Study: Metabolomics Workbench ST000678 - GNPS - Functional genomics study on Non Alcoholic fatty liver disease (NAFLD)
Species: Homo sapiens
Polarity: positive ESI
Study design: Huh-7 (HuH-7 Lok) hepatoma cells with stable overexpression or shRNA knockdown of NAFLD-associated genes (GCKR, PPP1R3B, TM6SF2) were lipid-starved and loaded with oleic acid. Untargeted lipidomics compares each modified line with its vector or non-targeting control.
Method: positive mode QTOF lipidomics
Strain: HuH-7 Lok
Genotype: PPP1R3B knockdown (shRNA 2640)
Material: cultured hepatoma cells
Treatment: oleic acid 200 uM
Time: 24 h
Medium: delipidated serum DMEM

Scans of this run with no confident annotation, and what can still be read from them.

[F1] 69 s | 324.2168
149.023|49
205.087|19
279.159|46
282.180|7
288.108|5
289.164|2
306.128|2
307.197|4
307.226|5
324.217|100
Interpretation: Tentative composition C18H30NO4+. A better scan would help confirm this.
Annotated peaks: m/z 324.217 C18H30NO4+ precursor; m/z 279.159 C16H23O4+; m/z 149.023 C8H5O3+

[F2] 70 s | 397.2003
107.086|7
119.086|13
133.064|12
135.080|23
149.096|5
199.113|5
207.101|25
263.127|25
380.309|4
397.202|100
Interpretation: Tentative composition C24H29O5+.
Annotated peaks: m/z 397.202 C24H29O5+ precursor; m/z 263.127 C15H19O4+; m/z 207.101 C12H15O3+; m/z 149.096 C10H13O+; m/z 135.080 C9H11O+; m/z 133.064 C9H9O+; m/z 119.086 C9H11+
Chance of each structure for C24H30O6 [M+H-H2O]+: Dimethyldibenzylidene sorbitol, Cc1ccc(C2OC3COC(c4ccc(C)c(C)c4)OC3C(C(O)CO)O2)cc1C (10%); Cc1cc(C)cc(C2OC3COC(c4cc(C)cc(C)c4)OC3C(C(O)CO)O2)c1 (3%); not listed (87%)

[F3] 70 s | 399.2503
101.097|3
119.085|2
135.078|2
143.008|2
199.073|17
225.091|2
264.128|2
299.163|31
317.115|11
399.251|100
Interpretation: [M+H]+ of C18H39O7P; probably Tri(butoxyethyl)phosphate, CCCCOCCOP(=O)(OCCOCCCC)OCCOCCCC or a near isomer.
Annotated peaks: m/z 399.251 C18H40O7P+ precursor; m/z 299.163 C12H28O6P+; m/z 199.073 C6H16O5P+; m/z 119.085 C9H11+; m/z 101.097 C6H13O+
Chance of each structure for C18H39O7P [M+H]+: Tri(butoxyethyl)phosphate, CCCCOCCOP(=O)(OCCOCCCC)OCCOCCCC (43%); not listed (57%)

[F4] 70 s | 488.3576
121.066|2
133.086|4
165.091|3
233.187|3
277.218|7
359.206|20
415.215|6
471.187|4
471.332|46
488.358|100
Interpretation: [M+NH4]+ of C26H46O7, probably CC(C)(C)CC(C)(C)c1ccc(OCCOCCOCCOCCOCCOCCO)cc1.
Annotated peaks: m/z 488.358 C26H50NO7+ precursor; m/z 471.332 C26H47O7+; m/z 359.206 C18H31O7+ (*c1ccc(OCCOCCOCCOCCOCCOCCO)cc1); m/z 165.091 C10H13O2+
Chance of each structure for C26H46O7 [M+NH4]+: CC(C)(C)CC(C)(C)c1ccc(OCCOCCOCCOCCOCCOCCO)cc1 (77%); not listed (23%)

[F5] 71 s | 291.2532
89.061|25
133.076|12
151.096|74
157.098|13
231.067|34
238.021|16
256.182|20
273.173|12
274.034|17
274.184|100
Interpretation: Composition C16H35O4+; not identified further. A better scan would help confirm this.

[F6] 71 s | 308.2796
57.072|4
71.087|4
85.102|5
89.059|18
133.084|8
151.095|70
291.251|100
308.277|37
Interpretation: Tentative composition C16H38NO4+.
Annotated peaks: m/z 308.277 C16H38NO4+ precursor; m/z 291.251 C16H35O4+; m/z 151.095 C6H15O4+; m/z 85.102 C6H13+
Chance of each structure for C16H34O4 [M+NH4]+: 2-[2-(2-decoxyethoxy)ethoxy]ethanol, CCCCCCCCCCOCCOCCOCCO (20%); 2-[2-[2-(3-methylnonoxy)ethoxy]ethoxy]ethanol, CCCCCCC(C)CCOCCOCCOCCO (4%); 2-[2-[2-(8-methylnonoxy)ethoxy]ethoxy]ethanol, CC(C)CCCCCCCOCCOCCOCCO (4%); 2-[2-[2-(2-methylnonoxy)ethoxy]ethoxy]ethanol, CCCCCCCC(C)COCCOCCOCCO (3%); not listed (69%)

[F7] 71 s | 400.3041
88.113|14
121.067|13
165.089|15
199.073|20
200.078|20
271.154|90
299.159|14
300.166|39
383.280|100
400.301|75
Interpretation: Tentatively Triton X-45(n=4), CC(C)(C)CC(C)(C)c1ccc(OCCOCCOCCOCCO)cc1 (C22H38O5, [M+NH4]+).
Annotated peaks: m/z 400.301 C22H42NO5+ precursor; m/z 383.280 C22H39O5+; m/z 271.154 C14H23O5+
Chance of each structure for C22H38O5 [M+NH4]+: Triton X-45(n=4), CC(C)(C)CC(C)(C)c1ccc(OCCOCCOCCOCCO)cc1 (60%); not listed (40%)

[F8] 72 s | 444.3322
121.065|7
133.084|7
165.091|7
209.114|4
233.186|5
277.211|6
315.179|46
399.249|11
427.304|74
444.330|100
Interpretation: [M+NH4]+ of C24H42O6, probably CC(C)(C)CC(C)(C)c1ccc(OCCOCCOCCOCCOCCO)cc1. A better scan would help confirm this.
Annotated peaks: m/z 444.330 C24H46NO6+ precursor; m/z 427.304 C24H43O6+; m/z 315.179 C16H27O6+ (*c1ccc(OCCOCCOCCOCCOCCO)cc1); m/z 165.091 C10H13O2+; m/z 121.065 C8H9O+
Chance of each structure for C24H42O6 [M+NH4]+: CC(C)(C)CC(C)(C)c1ccc(OCCOCCOCCOCCOCCO)cc1 (71%); not listed (29%)

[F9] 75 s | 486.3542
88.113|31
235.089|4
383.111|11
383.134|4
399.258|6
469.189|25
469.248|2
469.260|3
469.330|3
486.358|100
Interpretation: Low-mass fragments fit 88.113 C5H14N+. No confident formula. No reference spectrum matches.

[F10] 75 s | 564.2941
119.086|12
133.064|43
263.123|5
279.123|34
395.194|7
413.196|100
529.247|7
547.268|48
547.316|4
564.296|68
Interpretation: Ion C33H42NO7+, likely [M+NH4]+ of C33H38O7; structure open.
Annotated peaks: m/z 564.296 C33H42NO7+ precursor; m/z 547.268 C33H39O7+; m/z 413.196 C24H29O6+; m/z 279.123 C15H19O5+; m/z 133.064 C9H9O+; m/z 119.086 C9H11+

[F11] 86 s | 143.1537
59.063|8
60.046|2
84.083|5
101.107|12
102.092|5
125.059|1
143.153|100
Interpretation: Ion C8H19N2+, likely [M+H]+ of C8H18N2; structure open.

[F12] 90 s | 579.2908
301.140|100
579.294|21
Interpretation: Composition C32H44NaO8+; not identified further. A better scan would help confirm this.
Annotated peaks: m/z 579.294 C32H44NaO8+ precursor; m/z 301.140 C16H22NaO4+

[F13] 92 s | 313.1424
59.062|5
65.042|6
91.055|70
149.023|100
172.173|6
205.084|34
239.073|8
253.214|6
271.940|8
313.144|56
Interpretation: [M+H]+ of C19H20O4; a weak lead is Benzyl butyl phthalate, CCCCOC(=O)c1ccccc1C(=O)OCc1ccccc1 or something close to it. This spectrum alone may not be enough to confirm it.
Annotated peaks: m/z 313.144 C19H21O4+ precursor; m/z 149.023 C8H5O3+; m/z 91.055 C7H7+
Chance of each structure for C19H20O4 [M+H]+: Benzyl butyl phthalate, CCCCOC(=O)c1ccccc1C(=O)OCc1ccccc1 (50%); not listed (50%)

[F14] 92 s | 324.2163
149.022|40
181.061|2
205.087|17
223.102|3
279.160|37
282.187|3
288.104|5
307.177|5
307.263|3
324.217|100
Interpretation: Composition C18H30NO4+; not identified further. A better scan would help confirm this.

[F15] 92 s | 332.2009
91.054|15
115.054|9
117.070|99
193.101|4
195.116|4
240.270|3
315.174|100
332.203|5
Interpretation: Tentative composition C23H26NO+.
Annotated peaks: m/z 332.203 C23H26NO+ precursor; m/z 315.174 C23H23O+; m/z 195.116 C15H15+; m/z 117.070 C9H9+; m/z 115.054 C9H7+; m/z 91.054 C7H7+

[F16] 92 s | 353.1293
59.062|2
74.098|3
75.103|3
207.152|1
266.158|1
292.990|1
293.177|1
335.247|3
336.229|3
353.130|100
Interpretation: No confident formula. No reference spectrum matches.

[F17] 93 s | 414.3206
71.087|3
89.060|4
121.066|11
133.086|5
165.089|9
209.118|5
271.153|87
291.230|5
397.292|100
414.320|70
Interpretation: Composition C23H44NO5+; not identified further. A better scan would help confirm this.

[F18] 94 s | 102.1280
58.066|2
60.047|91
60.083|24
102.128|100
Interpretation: Tentative composition C6H16N+.

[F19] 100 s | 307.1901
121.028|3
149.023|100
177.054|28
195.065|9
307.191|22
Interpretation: [M+H]+ of C18H26O4; a weak lead is 2-O-(3-methylbutyl) 1-O-pentyl benzene-1,2-dicarboxylate, CCCCCOC(=O)c1ccccc1C(=O)OCCC(C)C or something close to it. Class: Benzene and substituted derivatives.
Annotated peaks: m/z 307.191 C18H27O4+ precursor; m/z 195.065 C10H11O4+; m/z 177.054 C10H9O3+; m/z 149.023 C8H5O3+

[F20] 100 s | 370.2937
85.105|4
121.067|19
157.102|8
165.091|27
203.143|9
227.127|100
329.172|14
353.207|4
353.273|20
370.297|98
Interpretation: Ion C21H40NO4+, likely [M+NH4]+ of C21H36O4; structure open. A better scan would help confirm this.
Annotated peaks: m/z 370.297 C21H40NO4+ precursor; m/z 227.127 C12H19O4+; m/z 203.143 C14H19O+; m/z 165.091 C10H13O2+; m/z 157.102 C12H13+
Chance of each structure for C21H36O4 [M+NH4]+: CCCCCCC(C)(C)c1ccc(OCCOCCOCCO)cc1 (31%); not listed (69%)

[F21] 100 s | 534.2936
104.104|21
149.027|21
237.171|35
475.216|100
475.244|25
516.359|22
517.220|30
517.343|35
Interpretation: Tentative composition C24H50KNO7P+. A better scan would help confirm this.

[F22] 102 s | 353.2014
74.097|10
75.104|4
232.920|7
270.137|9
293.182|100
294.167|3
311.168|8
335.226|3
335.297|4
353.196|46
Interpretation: Neutral losses: C2H4O2 to 293.182. Low-mass fragments fit 74.097 C4H12N+. No confident formula. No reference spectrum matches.

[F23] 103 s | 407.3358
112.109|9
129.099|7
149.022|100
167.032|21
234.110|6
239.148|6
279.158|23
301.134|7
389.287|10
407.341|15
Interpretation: Tentative composition C22H47O6+. This ion alone may not settle the call.

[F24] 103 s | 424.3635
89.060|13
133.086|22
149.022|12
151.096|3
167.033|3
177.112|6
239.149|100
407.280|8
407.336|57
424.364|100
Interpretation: [M+NH4]+ of C22H46O6; probably Laureth-5, CCCCCCCCCCCCOCCOCCOCCOCCOCCO or a near isomer.
Annotated peaks: m/z 424.364 C22H50NO6+ precursor; m/z 407.336 C22H47O6+; m/z 239.149 C10H23O6+
Chance of each structure for C22H46O6 [M+NH4]+: Laureth-5, CCCCCCCCCCCCOCCOCCOCCOCCOCCO (78%); CCCCCCCCCCC(C)OCCOCCOCCOCCOCCO (4%); not listed (18%)

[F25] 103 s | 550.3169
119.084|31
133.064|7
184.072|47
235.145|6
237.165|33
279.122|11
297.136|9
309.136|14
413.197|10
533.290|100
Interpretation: Neutral losses: NH3 to 533.290. Candidate ion formulas, none certain: C28H49NNaO6S+, score 0.13. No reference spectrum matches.

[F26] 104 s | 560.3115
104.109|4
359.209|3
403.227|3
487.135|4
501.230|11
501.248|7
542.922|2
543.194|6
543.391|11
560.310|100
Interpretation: Tentative composition C26H52KNO7P+. A better scan would help confirm this.

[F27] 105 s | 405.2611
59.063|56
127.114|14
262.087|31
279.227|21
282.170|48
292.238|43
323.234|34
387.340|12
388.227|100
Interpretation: Tentative composition C24H37O5+. A better scan would help confirm this.

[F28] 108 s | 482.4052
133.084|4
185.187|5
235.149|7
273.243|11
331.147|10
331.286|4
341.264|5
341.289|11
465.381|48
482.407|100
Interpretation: Tentative composition C25H56NO7+. A better scan would help confirm this.

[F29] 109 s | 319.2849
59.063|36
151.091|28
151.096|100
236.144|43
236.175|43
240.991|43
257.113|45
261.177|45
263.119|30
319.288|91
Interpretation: Composition C18H39O4+; not identified further. A better scan would help confirm this.

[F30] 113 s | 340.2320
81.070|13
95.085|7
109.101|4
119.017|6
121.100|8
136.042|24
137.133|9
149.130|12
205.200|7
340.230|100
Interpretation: [M+H]+ of C19H33NO2S, probably S-[(2E,6E)-farnesyl]-cysteine methyl ester, COC(=O)C(N)CSCC=C(C)CCC=C(C)CCC=C(C)C.
Annotated peaks: m/z 340.230 C19H34NO2S+ precursor; m/z 137.133 C10H17+ (*CC=C(C)CCC=C(C)C); m/z 136.042 C4H10NO2S+ (*SCC(N)C(=O)OC); m/z 121.100 C9H13+; m/z 119.017 C4H7O2S+; m/z 109.101 C8H13+; m/z 95.085 C7H11+; m/z 81.070 C6H9+
Chance of each structure for C19H33NO2S [M+H]+: S-[(2E,6E)-farnesyl]-cysteine methyl ester, COC(=O)C(N)CSCC=C(C)CCC=C(C)CCC=C(C)C (74%); not listed (26%)

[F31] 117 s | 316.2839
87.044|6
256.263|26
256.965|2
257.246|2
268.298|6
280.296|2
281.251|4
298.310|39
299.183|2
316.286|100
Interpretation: Composition C18H38NO3+; not identified further.

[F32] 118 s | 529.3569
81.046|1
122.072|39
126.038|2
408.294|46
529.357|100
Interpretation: Ion C30H49N4O2S+, likely [M]+ of C30H49N4O2S; structure open. Class: Diazines.
Annotated peaks: m/z 529.357 C30H49N4O2S+ precursor; m/z 408.294 C24H42NO2S+; m/z 126.038 C6H8NS+; m/z 122.072 C6H8N3+
Chance of each structure for C30H49N4O2S [M]+: CCCCCCCCC=CCCCCCCCC(=O)OCCc1sc[n+](Cc2cnc(C)nc2N)c1C (in silico) (14%); not listed (86%)

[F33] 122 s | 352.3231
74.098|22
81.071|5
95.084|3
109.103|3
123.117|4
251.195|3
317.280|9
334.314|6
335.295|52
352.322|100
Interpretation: Tentative composition C22H42NO2+. A better scan would help confirm this.
Annotated peaks: m/z 352.322 C22H42NO2+ precursor; m/z 335.295 C22H39O2+; m/z 123.117 C9H15+

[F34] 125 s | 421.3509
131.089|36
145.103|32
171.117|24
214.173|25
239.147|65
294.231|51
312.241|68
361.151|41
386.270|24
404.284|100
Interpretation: Tentative composition C23H49O6+. This ion alone may not settle the call.
